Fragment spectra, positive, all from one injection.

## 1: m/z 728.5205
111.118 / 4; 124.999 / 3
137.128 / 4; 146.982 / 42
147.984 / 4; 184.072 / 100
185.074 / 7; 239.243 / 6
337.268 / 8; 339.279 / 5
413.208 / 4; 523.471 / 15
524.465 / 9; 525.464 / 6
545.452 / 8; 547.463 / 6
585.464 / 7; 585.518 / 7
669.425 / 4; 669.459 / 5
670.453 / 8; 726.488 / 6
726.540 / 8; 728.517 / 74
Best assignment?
C40H75NO8P+; most likely C40H74NO8P as [M+H]+. No structure assigned. Class: Glycerophospholipids. Retention 16.7 min.
Peak formulas, by exact mass: m/z 523.471 C33H63O4+; m/z 524.465 C32H62NO4+; m/z 525.464 C36H61O2+; m/z 545.452 C35H61O4+ loss of C5H14NO4P; m/z 585.464 C34H66O5P+ loss of C6H9NO3; m/z 728.517 C40H75NO8P+ precursor

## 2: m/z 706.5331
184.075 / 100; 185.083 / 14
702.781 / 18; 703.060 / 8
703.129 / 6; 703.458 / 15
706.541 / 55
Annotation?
Likely the lipid PC 30:0 (C38H76NO8P, [M+H]+). This scan alone may not settle the call. Retention 13.7 min.
Peak formulas, by exact mass: m/z 185.083 C12H11NO+•; m/z 706.541 C38H77NO8P+ precursor

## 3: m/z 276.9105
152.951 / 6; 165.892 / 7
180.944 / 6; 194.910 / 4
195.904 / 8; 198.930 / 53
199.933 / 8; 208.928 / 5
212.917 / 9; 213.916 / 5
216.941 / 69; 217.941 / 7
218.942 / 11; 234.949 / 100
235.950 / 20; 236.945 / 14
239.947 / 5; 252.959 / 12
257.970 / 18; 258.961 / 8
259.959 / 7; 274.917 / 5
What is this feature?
Likely inorganic or metal-containing ion. Retention 15.6 min.

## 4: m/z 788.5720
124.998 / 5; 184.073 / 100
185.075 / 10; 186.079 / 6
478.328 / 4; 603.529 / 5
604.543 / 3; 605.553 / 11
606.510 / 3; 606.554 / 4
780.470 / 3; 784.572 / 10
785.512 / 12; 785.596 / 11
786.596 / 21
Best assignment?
Ion formula probably C43H83NO9P+. Retention 16.4 min.
Peak formulas, by exact mass: m/z 124.998 C2H6O4P+; m/z 478.328 C24H49NO6P+

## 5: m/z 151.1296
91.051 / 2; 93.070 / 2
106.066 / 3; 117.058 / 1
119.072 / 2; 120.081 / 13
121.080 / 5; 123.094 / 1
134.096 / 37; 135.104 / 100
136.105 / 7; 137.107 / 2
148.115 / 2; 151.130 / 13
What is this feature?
Formula: undetermined. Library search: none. Retention 14.5 min.

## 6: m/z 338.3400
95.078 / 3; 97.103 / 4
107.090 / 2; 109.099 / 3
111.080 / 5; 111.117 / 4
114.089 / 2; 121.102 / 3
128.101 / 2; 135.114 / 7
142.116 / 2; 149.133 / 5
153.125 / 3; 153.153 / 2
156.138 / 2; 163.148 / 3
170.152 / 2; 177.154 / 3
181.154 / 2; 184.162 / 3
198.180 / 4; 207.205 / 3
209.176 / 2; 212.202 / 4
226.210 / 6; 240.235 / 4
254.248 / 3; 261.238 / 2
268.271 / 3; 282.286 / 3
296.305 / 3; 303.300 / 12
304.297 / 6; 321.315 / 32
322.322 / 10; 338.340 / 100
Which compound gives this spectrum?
Likely the lipid FA 22:1 amide (C22H43NO, [M+H]+). Retention 13.4 min.
Peak formulas, by exact mass: m/z 111.080 C7H11O+; m/z 111.117 C8H15+; m/z 121.102 C9H13+; m/z 156.138 C9H18NO+ loss of C13H26; m/z 163.148 C12H19+ loss of C10H25NO; m/z 212.202 C13H26NO+ loss of C9H18; m/z 254.248 C16H32NO+ loss of C6H12; m/z 304.297 C21H38N+ loss of CH6O; m/z 321.315 C22H41O+ loss of NH3; m/z 338.340 C22H44NO+ precursor

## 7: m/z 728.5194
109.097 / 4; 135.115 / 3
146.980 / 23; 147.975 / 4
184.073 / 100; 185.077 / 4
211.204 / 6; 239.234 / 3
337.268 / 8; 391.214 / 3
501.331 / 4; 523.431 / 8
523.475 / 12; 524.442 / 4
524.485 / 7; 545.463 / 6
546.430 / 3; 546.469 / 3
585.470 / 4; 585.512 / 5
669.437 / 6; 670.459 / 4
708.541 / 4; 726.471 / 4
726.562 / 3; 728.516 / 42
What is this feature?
C40H75NO8P+; most likely C40H74NO8P as [M+H]+. No structure assigned. Class: Glycerophospholipids. This scan alone may not settle the call. Retention 16.7 min.
Peak formulas, by exact mass: m/z 211.204 C14H27O+; m/z 523.431 C32H59O5+; m/z 524.442 C28H63NO5P+; m/z 524.485 C36H62NO+; m/z 728.516 C40H75NO8P+ precursor

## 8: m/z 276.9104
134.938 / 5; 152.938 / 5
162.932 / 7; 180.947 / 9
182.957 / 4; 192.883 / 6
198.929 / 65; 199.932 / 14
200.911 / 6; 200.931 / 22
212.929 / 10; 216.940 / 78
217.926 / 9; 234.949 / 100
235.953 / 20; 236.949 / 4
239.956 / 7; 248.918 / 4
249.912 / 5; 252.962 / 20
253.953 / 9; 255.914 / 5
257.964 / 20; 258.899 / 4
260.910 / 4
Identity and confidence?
Likely inorganic or metal-containing ion. Retention 15.1 min.

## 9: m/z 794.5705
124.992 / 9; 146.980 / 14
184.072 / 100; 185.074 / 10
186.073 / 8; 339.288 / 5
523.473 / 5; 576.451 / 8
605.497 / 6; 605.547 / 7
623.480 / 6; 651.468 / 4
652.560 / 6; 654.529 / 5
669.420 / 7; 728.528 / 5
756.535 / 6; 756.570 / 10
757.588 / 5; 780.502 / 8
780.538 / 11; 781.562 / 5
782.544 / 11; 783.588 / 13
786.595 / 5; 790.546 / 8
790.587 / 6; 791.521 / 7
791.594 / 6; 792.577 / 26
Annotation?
Ion formula probably C45H81NO8P+. Retention 16.6 min.
Peak formulas, by exact mass: m/z 339.288 C21H39O3+; m/z 523.473 C33H63O4+; m/z 576.451 C35H63NO3P+; m/z 605.547 C39H73O4+ loss of C6H8NO4P; m/z 623.480 C37H68O5P+ loss of C8H13NO3

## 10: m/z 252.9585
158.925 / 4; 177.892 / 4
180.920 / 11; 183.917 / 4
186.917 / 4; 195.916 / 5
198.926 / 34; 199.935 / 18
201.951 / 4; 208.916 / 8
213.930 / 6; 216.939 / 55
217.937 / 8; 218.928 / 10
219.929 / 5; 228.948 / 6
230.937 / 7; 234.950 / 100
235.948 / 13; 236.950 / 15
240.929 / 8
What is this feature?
Likely inorganic or metal-containing ion. Retention 15.6 min.

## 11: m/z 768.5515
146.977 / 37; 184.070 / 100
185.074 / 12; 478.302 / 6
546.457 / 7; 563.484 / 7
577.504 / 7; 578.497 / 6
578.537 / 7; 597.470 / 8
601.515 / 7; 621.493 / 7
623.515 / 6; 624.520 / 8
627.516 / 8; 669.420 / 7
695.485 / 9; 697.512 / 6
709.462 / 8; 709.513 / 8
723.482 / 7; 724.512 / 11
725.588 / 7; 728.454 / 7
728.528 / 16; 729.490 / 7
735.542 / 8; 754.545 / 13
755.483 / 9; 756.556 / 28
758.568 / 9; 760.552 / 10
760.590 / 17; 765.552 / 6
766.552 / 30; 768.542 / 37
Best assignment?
Ion formula probably C43H79NO8P+. Retention 16.8 min.

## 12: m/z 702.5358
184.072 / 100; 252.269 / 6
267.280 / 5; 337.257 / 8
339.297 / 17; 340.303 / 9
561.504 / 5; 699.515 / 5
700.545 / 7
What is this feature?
Ion formula probably C39H77NO7P+. Class: Glycerophospholipids. This scan alone may not settle the call. Retention 16.9 min.
Peak formulas, by exact mass: m/z 252.269 C17H34N+

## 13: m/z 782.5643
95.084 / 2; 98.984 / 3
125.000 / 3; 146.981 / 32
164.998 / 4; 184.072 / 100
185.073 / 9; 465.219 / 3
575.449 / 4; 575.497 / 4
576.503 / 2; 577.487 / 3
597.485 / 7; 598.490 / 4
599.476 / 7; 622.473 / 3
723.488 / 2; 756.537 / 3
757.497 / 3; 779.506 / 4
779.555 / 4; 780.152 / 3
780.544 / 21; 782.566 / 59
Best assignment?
Ion formula probably C44H81NO8P+. Class: Glycerophospholipids. Retention 13.5 min.
Peak formulas, by exact mass: m/z 598.490 C35H69NO4P+ loss of C9H12O4; m/z 782.566 C44H81NO8P+ precursor

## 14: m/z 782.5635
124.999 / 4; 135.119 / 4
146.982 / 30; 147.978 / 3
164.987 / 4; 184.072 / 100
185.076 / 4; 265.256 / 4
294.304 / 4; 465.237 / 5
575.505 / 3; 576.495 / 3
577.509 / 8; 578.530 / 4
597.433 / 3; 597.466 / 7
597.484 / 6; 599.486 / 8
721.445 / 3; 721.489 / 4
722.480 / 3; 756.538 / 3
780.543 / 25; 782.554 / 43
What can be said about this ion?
Ion formula probably C44H81NO8P+. Class: Glycerophospholipids. Retention 14.5 min.
Peak formulas, by exact mass: m/z 124.999 C2H6O4P+; m/z 597.466 C35H66O5P+ loss of C9H15NO3

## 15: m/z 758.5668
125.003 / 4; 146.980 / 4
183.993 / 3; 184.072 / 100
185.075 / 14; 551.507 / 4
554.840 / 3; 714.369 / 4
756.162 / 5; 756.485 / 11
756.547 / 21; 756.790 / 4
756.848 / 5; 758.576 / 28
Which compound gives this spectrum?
Likely the lipid PC 34:2 (C42H80NO8P, [M+H]+). This scan alone may not settle the call. Retention 14.3 min.

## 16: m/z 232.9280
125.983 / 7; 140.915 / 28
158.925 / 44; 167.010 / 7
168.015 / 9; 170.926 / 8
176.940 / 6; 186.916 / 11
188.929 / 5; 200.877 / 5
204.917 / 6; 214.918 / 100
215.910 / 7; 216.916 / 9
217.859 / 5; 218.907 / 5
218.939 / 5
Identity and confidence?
Likely inorganic or metal-containing ion. This scan alone may not settle the call. Retention 14.7 min.

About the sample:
Species: Homo sapiens
Acquired on: maXis
Sample: clinical group: cystic fibrosis; method: LC-MS/MS, maXis; extract: ethyl acetate:methanol:water 2:2:1; material: lung tissue
Title: Cystic Fibrosis Lung Tissue
Tags: cystic fibrosis lung tissue human
MassIVE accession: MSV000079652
